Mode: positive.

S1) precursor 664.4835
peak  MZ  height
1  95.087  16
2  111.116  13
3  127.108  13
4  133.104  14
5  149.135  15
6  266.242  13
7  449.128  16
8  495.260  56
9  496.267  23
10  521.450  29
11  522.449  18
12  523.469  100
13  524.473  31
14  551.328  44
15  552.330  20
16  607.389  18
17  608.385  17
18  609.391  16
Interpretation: Fragments with one fitting formula: 111.116 C8H15+. Formula: undetermined. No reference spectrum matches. tR 8.6 min.

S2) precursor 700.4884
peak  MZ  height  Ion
1  83.085  14  C6H11+
2  120.907  16
3  164.007  50  C2H8NNaO4P+
4  184.073  100
5  195.065  15  C10H11O4+
6  223.196  16
7  239.241  13
8  339.292  15
9  524.467  14
10  537.482  20
11  538.494  28
12  560.477  15  C32H67NO4P+
13  561.483  74  C34H66NaO4+
14  562.493  13  C32H69NO4P+
15  563.509  42
16  564.510  27  C32H71NO4P+
17  656.446  21
18  700.487  29  C36H72NNaO8P+ (precursor)
Interpretation: Ion formula probably C36H72NNaO8P+. Another ion of the same compound would help confirm this. Estimated probability 0.88. tR 9.1 min.

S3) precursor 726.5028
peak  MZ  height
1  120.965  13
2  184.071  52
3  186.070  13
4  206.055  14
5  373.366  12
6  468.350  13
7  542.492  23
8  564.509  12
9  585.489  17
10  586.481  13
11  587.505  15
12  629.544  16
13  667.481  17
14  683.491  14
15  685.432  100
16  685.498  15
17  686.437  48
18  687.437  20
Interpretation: Ion formula probably C40H73NO8P+. Some main peaks are unassigned, so the spectrum may be mixed. tR 9.5 min.

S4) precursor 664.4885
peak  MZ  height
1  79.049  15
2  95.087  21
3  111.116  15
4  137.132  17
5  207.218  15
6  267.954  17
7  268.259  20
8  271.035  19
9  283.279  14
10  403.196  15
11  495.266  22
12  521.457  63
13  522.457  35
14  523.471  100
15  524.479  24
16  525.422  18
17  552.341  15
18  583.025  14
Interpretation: Ion formula probably C35H71NO8P+. tR 13.3 min.

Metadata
Source given for the study: Homo sapiens
MS platform: maXis
Preparation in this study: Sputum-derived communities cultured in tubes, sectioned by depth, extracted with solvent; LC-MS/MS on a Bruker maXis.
Material: sputum culture section
Treatment: untreated
Study: 3D WinCF Tubes
